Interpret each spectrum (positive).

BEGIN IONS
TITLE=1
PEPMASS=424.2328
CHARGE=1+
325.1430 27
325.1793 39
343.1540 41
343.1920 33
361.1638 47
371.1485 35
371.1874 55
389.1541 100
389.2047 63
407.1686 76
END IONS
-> The ion is C22H34NO7+. Elutes at 349 s.

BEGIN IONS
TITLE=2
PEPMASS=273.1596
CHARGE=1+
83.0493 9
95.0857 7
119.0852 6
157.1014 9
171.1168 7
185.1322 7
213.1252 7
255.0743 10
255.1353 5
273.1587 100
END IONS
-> Best ion formula, uncertain: C16H21N2O2+. The call may need more than this one scan. Estimated probability 0.62. Elutes at 323 s.
Fragment ions: 83.0493 C5H7O+; 95.0857 C7H11+; 119.0852 C9H11+; 157.1014 C12H13+; 171.1168 C13H15+; 185.1322 C14H17+ loss of C2H4N2O2; 273.1587 C16H21N2O2+ (precursor)

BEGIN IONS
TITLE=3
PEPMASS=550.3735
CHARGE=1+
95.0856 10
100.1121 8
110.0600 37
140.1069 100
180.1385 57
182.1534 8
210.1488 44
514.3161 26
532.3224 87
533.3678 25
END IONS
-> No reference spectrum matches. No confident formula. Low-mass fragments fit 140.1069 C8H14NO+, 110.0600 C6H8NO+, 100.1121 C6H14N+, 95.0856 C7H11+. Elutes at 332 s.

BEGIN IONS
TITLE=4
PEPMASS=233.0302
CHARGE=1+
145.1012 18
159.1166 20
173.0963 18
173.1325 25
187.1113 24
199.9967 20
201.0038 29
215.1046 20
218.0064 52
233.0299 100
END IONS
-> Best ion formula, uncertain: C9H13O3S2+. The call may need more than this one scan. Elutes at 343 s.

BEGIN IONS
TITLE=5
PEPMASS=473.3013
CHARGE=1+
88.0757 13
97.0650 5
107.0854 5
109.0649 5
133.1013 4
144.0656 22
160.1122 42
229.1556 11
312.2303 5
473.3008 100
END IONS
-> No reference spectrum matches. Tentative formulas, best first: C27H41N2O5+ (score 0.75, explains 82%). Under C27H41N2O5+: peaks explained: 229.1556 C11H21N2O3+, 160.1122 C11H14N+, 144.0656 C6H10NO3+, 133.1013 C10H13+, 109.0649 C7H9O+, 107.0854 C8H11+, 97.0650 C6H9O+, 88.0757 C4H10NO+. Elutes at 332 s.

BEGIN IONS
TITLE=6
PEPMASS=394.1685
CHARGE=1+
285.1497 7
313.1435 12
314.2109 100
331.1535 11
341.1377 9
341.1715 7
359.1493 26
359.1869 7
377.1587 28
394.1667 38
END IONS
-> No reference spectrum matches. Tentative formulas, best first: C20H28NO5S+ (score 0.10, explains 48%). Mass differences fit SO3 to 314.2109. Elutes at 313 s.

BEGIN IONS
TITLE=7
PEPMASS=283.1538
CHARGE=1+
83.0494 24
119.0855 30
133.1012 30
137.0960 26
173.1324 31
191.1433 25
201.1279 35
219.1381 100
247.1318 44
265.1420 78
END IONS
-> C15H23O5+; most likely C15H22O5 as [M+H]+. No structure assigned. Estimated probability 0.90. Elutes at 361 s.
Fragment ions: 83.0494 C5H7O+; 119.0855 C9H11+; 133.1012 C10H13+; 137.0960 C9H13O+; 173.1324 C13H17+; 191.1433 C13H19O+ loss of C2H4O4; 201.1279 C14H17O+ loss of CH6O4; 219.1381 C14H19O2+ loss of CH2O2 + H2O

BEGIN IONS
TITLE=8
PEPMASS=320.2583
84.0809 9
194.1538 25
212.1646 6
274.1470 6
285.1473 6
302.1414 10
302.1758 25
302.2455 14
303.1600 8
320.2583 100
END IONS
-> The ion is C20H34NO2+. Elutes at 347 s.

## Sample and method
Source given for the study: environmental samples
Instrument: Q Exactive
Method: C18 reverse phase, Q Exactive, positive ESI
Extract: solid phase extraction (PPL), methanol
Material: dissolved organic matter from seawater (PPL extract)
Study: Lab ETNP 2017 and 2018
Tags: DOM, marine metabolomes
Accession: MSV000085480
